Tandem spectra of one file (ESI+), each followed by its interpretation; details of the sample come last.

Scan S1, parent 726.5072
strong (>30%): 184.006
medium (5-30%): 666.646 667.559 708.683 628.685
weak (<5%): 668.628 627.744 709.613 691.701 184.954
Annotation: Ion formula probably C40H73NO8P+. A better scan would help confirm this. Estimated probability 0.74. Retention time: 2537 s.

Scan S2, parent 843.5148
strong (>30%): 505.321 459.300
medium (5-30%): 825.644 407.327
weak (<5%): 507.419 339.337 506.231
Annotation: Ion formula probably C46H77NaO10P+. Retention time: 2530 s.

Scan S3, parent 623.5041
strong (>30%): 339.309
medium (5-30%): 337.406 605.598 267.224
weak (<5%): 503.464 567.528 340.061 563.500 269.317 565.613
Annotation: Ion formula C41H67O4+; adduct and structure open. A better scan would help confirm this. Some main peaks are unassigned, so the spectrum may be mixed. Retention time: 2534 s.

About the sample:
Source: Homo sapiens
Acquired on: LTQ Orbitrap Velos
Preparation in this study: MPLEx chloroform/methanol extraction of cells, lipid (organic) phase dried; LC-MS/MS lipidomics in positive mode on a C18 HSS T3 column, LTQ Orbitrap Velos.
Material: primary lung fibroblasts
Method: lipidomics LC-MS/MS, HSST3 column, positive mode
Time: 48 h
Treatment: mock infection (control)
Title: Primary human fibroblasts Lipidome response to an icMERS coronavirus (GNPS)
